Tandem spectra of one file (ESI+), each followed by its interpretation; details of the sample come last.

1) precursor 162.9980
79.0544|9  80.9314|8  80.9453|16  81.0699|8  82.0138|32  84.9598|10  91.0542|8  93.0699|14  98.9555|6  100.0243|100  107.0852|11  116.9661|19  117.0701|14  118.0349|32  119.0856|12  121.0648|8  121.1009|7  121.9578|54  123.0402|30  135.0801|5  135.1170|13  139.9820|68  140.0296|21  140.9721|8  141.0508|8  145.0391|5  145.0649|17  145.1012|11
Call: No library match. Formula: undetermined. Retention time: 254 s.

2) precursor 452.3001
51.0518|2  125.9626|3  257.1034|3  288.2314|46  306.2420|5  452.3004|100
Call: Best ion formula, uncertain: C25H42NO6+. (p = 0.84). Retention time: 254 s.

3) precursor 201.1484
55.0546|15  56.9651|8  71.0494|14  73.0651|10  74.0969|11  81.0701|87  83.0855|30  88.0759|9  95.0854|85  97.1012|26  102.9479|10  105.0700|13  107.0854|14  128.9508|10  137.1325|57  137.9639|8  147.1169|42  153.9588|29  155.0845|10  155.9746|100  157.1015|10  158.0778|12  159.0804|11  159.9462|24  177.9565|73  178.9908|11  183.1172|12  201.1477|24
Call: Main product ions: 147.1169 C11H15+, 137.1325 C10H17+, 95.0854 C7H11+, 81.0701 C6H9+. Likely formula C11H20O3 ([M+H]+, ion C11H21O3+). (p = 0.90). Retention time: 255 s.

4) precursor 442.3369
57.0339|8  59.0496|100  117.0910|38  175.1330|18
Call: Fragment formulas: 175.1330 C9H19O3+, 117.0910 C6H13O2+, 59.0496 C3H7O+, 57.0339 C3H5O+. [M+NH4]+ of C21H44O8, probably PPG (7), CC(O)COC(C)COC(C)COC(C)COC(C)COC(C)COC(C)CO. Likely class: Organooxygen compounds. (p = 0.86). Retention time: 255 s.
Candidates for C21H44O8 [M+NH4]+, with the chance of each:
- 86% PPG (7), CC(O)COC(C)COC(C)COC(C)COC(C)COC(C)COC(C)CO
- 3% CC(O)COCC(C)OCC(C)OCC(C)OCC(C)OCC(C)OCC(C)O
- 11% not listed

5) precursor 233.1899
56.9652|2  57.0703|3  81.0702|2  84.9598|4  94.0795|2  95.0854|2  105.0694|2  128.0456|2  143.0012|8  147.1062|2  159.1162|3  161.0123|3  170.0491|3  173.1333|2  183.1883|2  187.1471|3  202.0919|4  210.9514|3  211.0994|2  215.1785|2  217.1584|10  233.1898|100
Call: Fragments: 217.1584 C15H21O+, 159.1162 C12H15+. The ion is C16H25O+. Retention time: 257 s.

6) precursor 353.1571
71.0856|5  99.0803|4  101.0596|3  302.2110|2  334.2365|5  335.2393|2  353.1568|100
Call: Likely formula C16H26O7 ([M+Na]+, ion C16H26NaO7+). Another ion of the same compound would help confirm this. (p = 0.82). Retention time: 257 s.

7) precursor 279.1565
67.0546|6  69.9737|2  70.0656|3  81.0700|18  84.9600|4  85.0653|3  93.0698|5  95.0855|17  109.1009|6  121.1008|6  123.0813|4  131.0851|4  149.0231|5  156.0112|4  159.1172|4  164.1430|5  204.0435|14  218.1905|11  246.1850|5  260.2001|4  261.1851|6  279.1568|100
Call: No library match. Formula: undetermined. By mass alone: 95.0855 C7H11+, 81.0700 C6H9+, 67.0546 C5H7+. Retention time: 257 s.

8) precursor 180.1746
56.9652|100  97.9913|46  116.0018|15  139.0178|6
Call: The ion is C12H22N+. Possibly formed in the source. Some main peaks are unassigned, so the spectrum may be mixed. Retention time: 259 s.

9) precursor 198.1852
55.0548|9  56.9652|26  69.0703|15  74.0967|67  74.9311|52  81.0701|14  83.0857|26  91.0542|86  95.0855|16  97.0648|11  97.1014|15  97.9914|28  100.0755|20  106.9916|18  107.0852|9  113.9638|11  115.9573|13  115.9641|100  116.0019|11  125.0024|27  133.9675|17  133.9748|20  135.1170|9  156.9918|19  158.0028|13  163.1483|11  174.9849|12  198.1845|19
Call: Fragment formulas: 91.0542 C7H7+, 74.0967 C4H12N+. Best ion formula, uncertain: C12H24NO+. Some main peaks are unassigned, so the spectrum may be mixed. Retention time: 259 s.

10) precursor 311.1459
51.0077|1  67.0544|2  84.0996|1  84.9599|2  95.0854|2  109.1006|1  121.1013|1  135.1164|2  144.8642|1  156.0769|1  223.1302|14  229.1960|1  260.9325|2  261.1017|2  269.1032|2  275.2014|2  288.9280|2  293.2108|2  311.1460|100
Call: Best ion formula, uncertain: C14H24NaO6+. This scan alone may not settle the call. (p = 0.79). Retention time: 260 s.

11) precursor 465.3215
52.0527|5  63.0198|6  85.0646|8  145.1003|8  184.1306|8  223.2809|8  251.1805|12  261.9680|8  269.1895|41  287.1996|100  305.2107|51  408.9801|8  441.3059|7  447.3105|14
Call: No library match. Tentative formulas, best first: C28H41N4O2+ (55% of fragment height). Precursor loses H2O to 447.3105. By mass alone: 85.0646 C5H9O+. Retention time: 260 s.

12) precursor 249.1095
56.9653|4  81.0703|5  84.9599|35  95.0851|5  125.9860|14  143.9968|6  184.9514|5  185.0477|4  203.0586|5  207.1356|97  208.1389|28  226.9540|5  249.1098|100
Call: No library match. Formula: undetermined. By mass alone: 95.0851 C7H11+, 81.0703 C6H9+. Retention time: 261 s.

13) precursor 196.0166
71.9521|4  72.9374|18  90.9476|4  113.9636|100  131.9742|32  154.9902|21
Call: Likely inorganic or metal-containing ion. (p = 0.80). Retention time: 262 s.

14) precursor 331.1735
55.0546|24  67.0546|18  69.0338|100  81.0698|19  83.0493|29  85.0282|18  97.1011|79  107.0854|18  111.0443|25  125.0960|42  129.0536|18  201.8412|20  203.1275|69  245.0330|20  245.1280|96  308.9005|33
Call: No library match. Formula: undetermined. By mass alone: 125.0960 C8H13O+, 97.1011 C7H13+, 69.0338 C4H5O+. Retention time: 263 s.

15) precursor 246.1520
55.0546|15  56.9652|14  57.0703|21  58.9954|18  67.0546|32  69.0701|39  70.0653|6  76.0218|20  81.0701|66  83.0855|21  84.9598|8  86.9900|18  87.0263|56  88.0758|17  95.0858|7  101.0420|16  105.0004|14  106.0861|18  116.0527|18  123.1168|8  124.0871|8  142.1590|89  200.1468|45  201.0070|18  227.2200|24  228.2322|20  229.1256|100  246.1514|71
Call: Fragment formulas: 229.1256 C12H21O2S+, 142.1590 C9H20N+, 81.0701 C6H9+. [M+H]+ of C12H23NO2S; best candidate, uncertain: 2-octyl-1,3-thiazolidine-4-carboxylic acid, CCCCCCCCC1NC(C(=O)O)CS1. Likely class: Carboxylic acids and derivatives. (p = 0.69). Retention time: 263 s.
Candidates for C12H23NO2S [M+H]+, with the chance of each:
- 69% 2-octyl-1,3-thiazolidine-4-carboxylic acid, CCCCCCCCC1NC(C(=O)O)CS1
- 31% not listed

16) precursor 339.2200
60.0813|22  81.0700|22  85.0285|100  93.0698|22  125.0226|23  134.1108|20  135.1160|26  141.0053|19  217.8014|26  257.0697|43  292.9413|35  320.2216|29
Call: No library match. Formula: undetermined. By mass alone: 93.0698 C7H9+, 85.0285 C4H5O2+, 81.0700 C6H9+. Possible markers: 85.0285 (the acylcarnitine marker). Retention time: 264 s.

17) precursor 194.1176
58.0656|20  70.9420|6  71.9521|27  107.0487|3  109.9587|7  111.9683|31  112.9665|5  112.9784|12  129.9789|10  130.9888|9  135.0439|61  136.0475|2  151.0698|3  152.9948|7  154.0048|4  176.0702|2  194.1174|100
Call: Peaks explained: 135.0439 C8H7O2+, 107.0487 C7H7O+, 58.0656 C3H8N+. Likely formula C11H16NO2 ([M]+, ion C11H16NO2+). Retention time: 264 s.

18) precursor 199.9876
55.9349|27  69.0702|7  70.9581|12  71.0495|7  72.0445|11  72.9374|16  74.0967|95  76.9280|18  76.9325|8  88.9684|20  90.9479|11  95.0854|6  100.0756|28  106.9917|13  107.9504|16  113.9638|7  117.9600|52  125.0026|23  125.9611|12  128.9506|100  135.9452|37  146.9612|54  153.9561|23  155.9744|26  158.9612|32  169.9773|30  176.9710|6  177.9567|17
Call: Likely inorganic or metal-containing ion. (p = 0.80). Retention time: 264 s.

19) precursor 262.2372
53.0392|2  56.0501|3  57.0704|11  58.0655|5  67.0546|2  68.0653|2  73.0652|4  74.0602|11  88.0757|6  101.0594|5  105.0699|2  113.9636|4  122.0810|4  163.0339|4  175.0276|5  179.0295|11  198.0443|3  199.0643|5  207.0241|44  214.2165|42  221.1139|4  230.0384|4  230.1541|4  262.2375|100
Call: The ion is C14H32NO3+. This scan alone may not settle the call. (p = 0.96). Retention time: 264 s.

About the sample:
Sample origin: Mus musculus
Mass spectrometer: Q Exactive
Treatment: control (no sleep deprivation)
Extract: methanol-water (4:1)
Material: serum
Health: healthy
Strain: C57BL/6N
Method: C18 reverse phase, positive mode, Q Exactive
Study: ONR Primary - plasma
